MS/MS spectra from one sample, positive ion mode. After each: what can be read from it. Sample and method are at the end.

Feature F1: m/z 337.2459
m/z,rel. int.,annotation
81.0698,1,
95.0856,2,
107.0856,1,
126.0525,55,C4H9NNaO2+
155.1424,2,
212.2009,40,C13H26NO+ (piece *CCCNC(=O)CCCCCCCCC)
234.1829,46,C13H25NNaO+
279.2408,59,C15H32N2NaO+ (piece *[N+](C)(C)CCCNC(=O)CCCCCCCCC)
293.2562,2,
337.2458,100,precursor
Identity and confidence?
Likely 2-[3-(decanoylamino)propyl-dimethylazaniumyl]acetate, CCCCCCCCCC(=O)NCCC[N+](C)(C)CC(=O)[O-] (C17H34N2O3, [M+Na]+). RT = 3.8 min.
Possible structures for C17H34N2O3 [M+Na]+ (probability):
2-[3-(decanoylamino)propyl-dimethylazaniumyl]acetate, CCCCCCCCCC(=O)NCCC[N+](C)(C)CC(=O)[O-], p=72%
other, p=28%

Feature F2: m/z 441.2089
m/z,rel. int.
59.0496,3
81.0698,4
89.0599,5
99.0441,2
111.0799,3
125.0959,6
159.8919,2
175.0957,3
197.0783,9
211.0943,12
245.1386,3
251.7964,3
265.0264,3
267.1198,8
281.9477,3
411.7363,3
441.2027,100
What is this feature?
Ranked ion formulas (unconfirmed): C20H34NaO9+, score 0.51. Top candidate: [M+Na]+ of C20H34O9. If C20H34NaO9+: fragment formulas: 267.1198 C12H20NaO5+, 245.1386 C12H21O5+, 211.0943 C9H16NaO4+, 197.0783 C8H14NaO4+, 175.0957 C8H15O4+, 125.0959 C8H13O+, 111.0799 C7H11O+, 99.0441 C5H7O2+, 89.0599 C4H9O2+, 81.0698 C6H9+, 59.0496 C3H7O+. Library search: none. RT = 3.8 min

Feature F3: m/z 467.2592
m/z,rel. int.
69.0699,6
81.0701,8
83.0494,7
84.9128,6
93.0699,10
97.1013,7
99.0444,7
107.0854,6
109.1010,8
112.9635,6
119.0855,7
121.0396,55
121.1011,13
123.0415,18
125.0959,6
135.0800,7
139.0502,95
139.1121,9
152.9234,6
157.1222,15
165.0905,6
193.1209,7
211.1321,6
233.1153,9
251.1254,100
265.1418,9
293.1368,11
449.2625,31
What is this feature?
Ion formula probably C23H40NaO8+. RT = 3.8 min

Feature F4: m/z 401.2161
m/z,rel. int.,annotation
55.0548,30,C4H7+
67.0546,9,C5H7+
69.0337,9,C4H5O+
69.0702,20,C5H9+
79.0541,7,C6H7+
81.0700,10,C6H9+
83.0493,7,C5H7O+
83.0857,100,C6H11+
93.0700,9,C7H9+
95.0855,7,C7H11+
97.1012,59,C7H13+
107.0856,18,C8H11+
111.0804,49,C7H11O+
125.0961,67,C8H13O+
129.0546,7,C6H9O3+
129.0908,8,C7H13O2+
135.0800,5,C9H11O+
139.0752,5,C8H11O2+
143.1064,6,C8H15O2+
153.0907,6,C9H13O2+
157.0860,21,C8H13O3+
171.1014,8,C9H15O3+
175.0966,44,C8H15O4+
189.1122,41,C9H17O4+
213.1119,14,C11H17O4+
227.1276,17,C12H19O4+
383.2076,5,C20H31O7+
401.2176,44,precursor
Annotation?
Ion formula probably C20H33O8+. RT = 3.8 min

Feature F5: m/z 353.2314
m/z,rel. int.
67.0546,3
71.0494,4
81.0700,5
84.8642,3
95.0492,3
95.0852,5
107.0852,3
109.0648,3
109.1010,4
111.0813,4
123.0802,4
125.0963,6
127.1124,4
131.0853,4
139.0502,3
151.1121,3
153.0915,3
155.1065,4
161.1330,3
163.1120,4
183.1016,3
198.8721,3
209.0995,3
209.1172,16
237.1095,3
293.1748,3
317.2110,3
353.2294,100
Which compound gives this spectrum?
Neutral losses: 2 H2O to 317.2110. By mass alone: 163.1120 C11H15O+, 155.1065 C9H15O2+, 153.0915 C9H13O2+, 151.1121 C10H15O+, 139.0502 C6H7N2O2+, 131.0853 C10H11+, 125.0963 C8H13O+, 123.0802 C8H11O+, 109.1010 C8H13+, 109.0648 C7H9O+, 107.0852 C8H11+, 95.0852 C7H11+, 95.0492 C6H7O+, 81.0700 C6H9+, 71.0494 C4H7O+, 67.0546 C5H7+. Ranked ion formulas (unconfirmed): C20H33O5+, score 0.37. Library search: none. RT = 3.8 min

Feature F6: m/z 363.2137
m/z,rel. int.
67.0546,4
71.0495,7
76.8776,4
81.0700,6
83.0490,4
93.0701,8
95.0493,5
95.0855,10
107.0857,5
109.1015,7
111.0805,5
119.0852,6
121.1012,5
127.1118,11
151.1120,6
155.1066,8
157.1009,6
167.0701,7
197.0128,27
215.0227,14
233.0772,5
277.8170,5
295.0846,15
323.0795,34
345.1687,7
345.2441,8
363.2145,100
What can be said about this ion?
Ion formula probably C19H32NaO5+. This ion alone may not settle the call. RT = 3.8 min

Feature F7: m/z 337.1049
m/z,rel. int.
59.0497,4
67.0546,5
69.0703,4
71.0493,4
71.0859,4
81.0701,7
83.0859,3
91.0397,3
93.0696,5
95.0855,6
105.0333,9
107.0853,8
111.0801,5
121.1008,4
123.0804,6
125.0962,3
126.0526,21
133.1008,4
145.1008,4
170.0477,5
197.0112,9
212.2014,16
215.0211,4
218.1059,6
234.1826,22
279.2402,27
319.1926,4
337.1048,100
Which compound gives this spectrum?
Ion formula probably C18H18NaO5+. This scan alone may not settle the call. RT = 3.8 min

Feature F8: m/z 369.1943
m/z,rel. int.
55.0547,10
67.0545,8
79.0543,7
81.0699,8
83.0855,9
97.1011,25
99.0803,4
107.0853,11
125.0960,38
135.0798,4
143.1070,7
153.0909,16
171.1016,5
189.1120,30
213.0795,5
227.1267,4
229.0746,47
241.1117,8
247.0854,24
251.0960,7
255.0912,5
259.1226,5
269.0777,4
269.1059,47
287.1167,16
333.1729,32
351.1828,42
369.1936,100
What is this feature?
Neutral losses: H2O to 351.1828, 2 H2O to 333.1729. By mass alone: 171.1016 C9H15O3+, 143.1070 C8H15O2+, 125.0960 C8H13O+, 107.0853 C8H11+, 99.0803 C6H11O+, 97.1011 C7H13+, 83.0855 C6H11+, 81.0699 C6H9+, 79.0543 C6H7+, 67.0545 C5H7+, 55.0547 C4H7+. Ranked ion formulas (unconfirmed): C16H33O7S+, score 0.16. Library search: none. RT = 3.8 min

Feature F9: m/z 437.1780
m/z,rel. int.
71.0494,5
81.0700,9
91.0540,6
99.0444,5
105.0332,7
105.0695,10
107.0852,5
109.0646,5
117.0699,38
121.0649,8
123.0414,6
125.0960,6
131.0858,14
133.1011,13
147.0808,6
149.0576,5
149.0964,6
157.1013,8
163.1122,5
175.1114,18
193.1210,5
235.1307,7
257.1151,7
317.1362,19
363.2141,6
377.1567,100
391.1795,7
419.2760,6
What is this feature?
Neutral losses: C2H4O2 to 377.1567. Ranked ion formulas (unconfirmed): C15H34O12P+, score 0.56; C20H30NaO9+, score 0.36. Top candidate: [M+H]+ of C15H33O12P. If C15H34O12P+: fragments: 377.1567 C13H30O10P+, 317.1362 C11H26O8P+, 257.1151 C9H22O6P+, 175.1114 C12H15O+, 163.1122 C11H15O+, 157.1013 C12H13+, 149.0964 C10H13O+, 147.0808 C10H11O+, 133.1011 C10H13+, 131.0858 C10H11+, 125.0960 C8H13O+, 121.0649 C8H9O+, 117.0699 C9H9+, 109.0646 C7H9O+, 107.0852 C8H11+, 105.0695 C8H9+, 105.0332 C7H5O+, 99.0444 C5H7O2+, 91.0540 C7H7+, 81.0700 C6H9+, 71.0494 C4H7O+. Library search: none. RT = 3.9 min

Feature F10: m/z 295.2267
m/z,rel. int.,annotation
67.0546,27,C5H7+
69.0702,23,C5H9+
71.0858,15,C5H11+
79.0543,14,C6H7+
81.0700,33,C6H9+
83.0858,15,C6H11+
91.0543,15,C7H7+
93.0699,30,C7H9+
95.0855,30,C7H11+
99.0805,14,C6H11O+
105.0699,23,C8H9+
107.0854,26,C8H11+
109.1011,19,C8H13+
119.0853,19,C9H11+
121.1012,22,C9H13+
123.0806,13,C8H11O+
131.0856,27,C10H11+
133.1012,34,C10H13+
135.1167,18,C10H15+
137.0963,14,C9H13O+
139.1118,16,C9H15O+
142.0780,13,C11H10+•
146.0602,20,
175.1118,60,
178.0863,100,
235.1329,78,
277.2151,46,
295.2240,38,precursor
Identity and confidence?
Composition C18H31O3+; not identified further. RT = 3.9 min

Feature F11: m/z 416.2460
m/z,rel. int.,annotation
71.0858,80,C5H11+
81.0700,18,C6H9+
83.0856,9,C6H11+
91.0542,10,C7H7+
93.0696,14,C7H9+
95.0857,12,C7H11+
99.0805,100,C6H11O+
105.0697,10,C8H9+
119.0855,10,C9H11+
121.1011,16,C9H13+
122.0270,11,C3H8NO2S+
132.0114,16,C4H6NO2S+
133.1013,13,C10H13+
135.1166,11,C10H15+
139.0752,25,C8H11O2+
145.1010,32,C11H13+
151.1118,26,C10H15O+
161.1325,38,C12H17+
163.1118,35,C11H15O+
171.1168,11,C13H15+
175.1484,9,C13H19+
179.1434,20,C12H19O+
241.1948,18,C18H25+
259.2057,42,C18H27O+
277.2163,99,C18H29O2+
295.2268,39,C18H31O3+
302.1422,63,C14H24NO4S+
416.2484,26,precursor
What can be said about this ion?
Likely formula C21H37NO5S ([M+H]+, ion C21H38NO5S+). RT = 3.9 min.
Possible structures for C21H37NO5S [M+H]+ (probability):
CCCCCC(=O)CC(C=CCCCCCCCC(=O)O)SCC(N)C(=O)O (in silico), p=7%
CCCCCC(O)C(C=C=CCCCCCCCC(=O)O)SCC(N)C(=O)O (in silico), p=3%
other, p=90%

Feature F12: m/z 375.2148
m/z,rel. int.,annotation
63.9296,2,
69.0699,2,C5H9+
81.0701,4,C6H9+
83.0859,2,C6H11+
91.0938,2,
95.0489,3,C6H7O+
95.0854,2,C7H11+
99.0442,3,C5H7O2+
105.0700,2,C8H9+
107.0856,3,C8H11+
109.1013,3,C8H13+
116.8949,2,
119.0855,3,C9H11+
121.1012,3,C9H13+
127.1121,4,C8H15O+
137.0590,2,C8H9O2+
141.0909,2,C8H13O2+
149.0961,2,C10H13O+
163.1119,3,C11H15O+
187.1114,3,C13H15O+
188.0709,2,
205.1226,3,C13H17O2+
254.1728,2,
357.2034,14,C20H30NaO4+
357.2425,4,
375.2149,100,precursor
What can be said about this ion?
Likely formula C20H32O5 ([M+Na]+, ion C20H32NaO5+). This scan alone may not settle the call. RT = 3.9 min.
Possible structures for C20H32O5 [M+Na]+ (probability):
Neorustmicin D, CCC1OC(=O)C(C)C(O)C(=O)CC(C)=CC(C)C(O)C(C)=CC1C, p=19%
Thromboxane A2, CCCCCC(O)C=CC1OC2CC(O2)C1CC=CCCCC(=O)O, p=15%
Neorustmicin C, CCC1OC(=O)C(C)C(O)C(C)=CC(=O)CC(C)C(O)C(C)=CC1C, p=4%
other, p=62%

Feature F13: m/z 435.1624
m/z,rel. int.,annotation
81.0700,1,C6H9+
93.0698,1,C7H9+
95.0852,1,C7H11+
97.1012,1,C7H13+
107.0487,1,C7H7O+
107.0855,1,C8H11+
125.0959,2,C8H13O+
135.1173,1,C10H15+
143.1067,1,C8H15O2+
145.1015,1,C11H13+
147.1168,1,C11H15+
149.0592,1,C9H9O2+
163.1108,1,C11H15O+
208.0711,1,
227.1281,2,C12H19O4+
235.0939,2,C11H16NaO4+
243.0851,1,
249.1458,1,C13H22NaO3+
279.1569,1,C14H24NaO4+
293.1355,6,C14H22NaO5+
319.1522,1,C16H24NaO5+
377.2313,2,
435.1631,100,precursor
Best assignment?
Ion formula probably C20H28NaO9+. RT = 3.9 min

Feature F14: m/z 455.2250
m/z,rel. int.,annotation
55.0547,1,
67.0544,1,
83.0856,1,C6H11+
97.1012,4,C7H13+
107.0855,1,C8H11+
109.1008,1,
125.0961,6,C8H13O+
133.1006,1,
135.0802,1,C9H11O+
153.0907,1,C9H13O2+
171.1013,1,C9H15O3+
189.1120,6,C9H17O4+
199.0520,1,
211.0940,24,C9H16NaO4+
245.1385,7,C12H21O5+
267.1204,18,C12H20NaO5+
285.1234,1,
455.2249,100,precursor
Annotation?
Ion formula probably C21H36NaO9+. RT = 3.9 min

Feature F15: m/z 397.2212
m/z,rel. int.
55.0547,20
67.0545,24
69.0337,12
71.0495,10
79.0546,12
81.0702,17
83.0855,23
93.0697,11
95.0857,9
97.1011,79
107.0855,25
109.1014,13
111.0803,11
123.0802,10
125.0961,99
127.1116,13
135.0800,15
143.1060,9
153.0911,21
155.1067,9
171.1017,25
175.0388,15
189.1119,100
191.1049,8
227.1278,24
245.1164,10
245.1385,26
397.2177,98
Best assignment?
Ranked ion formulas (unconfirmed): C21H33O7+, score 0.79. If C21H33O7+: main product ions: 245.1385 C12H21O5+, 227.1278 C12H19O4+, 189.1119 C9H17O4+, 175.0388 C10H7O3+, 171.1017 C9H15O3+, 155.1067 C9H15O2+, 153.0911 C9H13O2+, 143.1060 C8H15O2+, 135.0800 C9H11O+, 127.1116 C8H15O+, 125.0961 C8H13O+, 123.0802 C8H11O+, 111.0803 C7H11O+, 109.1014 C8H13+, 107.0855 C8H11+, 97.1011 C7H13+, 95.0857 C7H11+, 93.0697 C7H9+, 83.0855 C6H11+, 81.0702 C6H9+, 79.0546 C6H7+, 71.0495 C4H7O+, 69.0337 C4H5O+, 67.0545 C5H7+, 55.0547 C4H7+. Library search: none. RT = 4.0 min

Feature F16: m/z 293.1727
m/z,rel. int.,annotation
67.0546,12,C5H7+
71.0858,14,C5H11+
81.0700,13,C6H9+
91.0542,11,C7H7+
93.0699,51,C7H9+
95.0490,17,C6H7O+
95.0855,20,C7H11+
99.0806,13,C6H11O+
105.0697,11,C8H9+
107.0855,12,C8H11+
109.0649,11,C7H9O+
111.0805,17,C7H11O+
119.0854,13,C9H11+
121.1014,11,C9H13+
123.0416,100,C5H8NaO2+
127.1117,11,C8H15O+
131.0856,12,C10H11+
133.1011,13,C10H13+
149.0962,17,C10H13O+
151.1117,23,C10H15O+
159.1166,11,C12H15+
165.0901,10,C10H13O2+
177.0891,19,C9H14NaO2+
177.1281,11,C12H17O+
183.0992,25,C8H16NaO3+
235.1306,24,C12H20NaO3+
275.2004,28,
293.1726,67,precursor
Annotation?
Ion formula probably C15H26NaO4+. This scan alone may not settle the call. RT = 4.0 min

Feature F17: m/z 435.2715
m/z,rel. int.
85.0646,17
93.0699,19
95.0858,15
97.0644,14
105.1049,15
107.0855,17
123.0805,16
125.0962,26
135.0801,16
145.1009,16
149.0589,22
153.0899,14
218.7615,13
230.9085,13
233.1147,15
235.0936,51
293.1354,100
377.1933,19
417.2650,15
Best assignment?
By mass alone: 145.1009 C11H13+, 135.0801 C9H11O+, 125.0962 C8H13O+, 123.0805 C8H11O+, 107.0855 C8H11+, 97.0644 C6H9O+, 95.0858 C7H11+, 93.0699 C7H9+, 85.0646 C5H9O+. Ranked ion formulas (unconfirmed): C23H40NaO6+, score 0.17. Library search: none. RT = 4.0 min

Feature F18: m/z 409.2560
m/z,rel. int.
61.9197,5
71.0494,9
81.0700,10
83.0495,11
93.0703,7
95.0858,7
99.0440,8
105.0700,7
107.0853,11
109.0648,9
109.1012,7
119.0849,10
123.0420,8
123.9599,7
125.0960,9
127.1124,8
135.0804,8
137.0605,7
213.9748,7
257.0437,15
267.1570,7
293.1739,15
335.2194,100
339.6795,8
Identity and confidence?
By mass alone: 135.0804 C9H11O+, 125.0960 C8H13O+, 109.1012 C8H13+, 109.0648 C7H9O+, 107.0853 C8H11+, 105.0700 C8H9+, 99.0440 C5H7O2+, 95.0858 C7H11+, 93.0703 C7H9+, 83.0495 C5H7O+, 81.0700 C6H9+, 71.0494 C4H7O+. Formula: undetermined. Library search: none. RT = 4.0 min

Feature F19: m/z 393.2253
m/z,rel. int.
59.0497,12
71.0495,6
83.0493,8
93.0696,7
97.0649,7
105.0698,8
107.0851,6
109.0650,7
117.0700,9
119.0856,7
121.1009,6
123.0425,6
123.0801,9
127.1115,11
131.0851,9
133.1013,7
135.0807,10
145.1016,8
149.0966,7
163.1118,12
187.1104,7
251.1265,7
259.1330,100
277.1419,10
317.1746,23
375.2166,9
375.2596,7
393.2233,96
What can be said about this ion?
By mass alone: 163.1118 C11H15O+, 149.0966 C10H13O+, 145.1016 C11H13+, 135.0807 C9H11O+, 133.1013 C10H13+, 131.0851 C10H11+, 127.1115 C8H15O+, 123.0801 C8H11O+, 121.1009 C9H13+, 119.0856 C9H11+, 117.0700 C9H9+, 109.0650 C7H9O+, 107.0851 C8H11+, 105.0698 C8H9+, 97.0649 C6H9O+, 93.0696 C7H9+, 83.0493 C5H7O+, 71.0495 C4H7O+, 59.0497 C3H7O+. Formula: undetermined. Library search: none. RT = 4.0 min

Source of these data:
Sample origin: Homo sapiens
Mass spectrometer: Q Exactive
Extract: ethanol-water (1:1)
Method: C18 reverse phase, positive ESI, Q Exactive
Clinical group: Staphylococcus aureus device infection
Material: skin swab
Time: day 6
Treatment: bacteriophage therapy with antibiotics
Dataset: Bacteriophage
MassIVE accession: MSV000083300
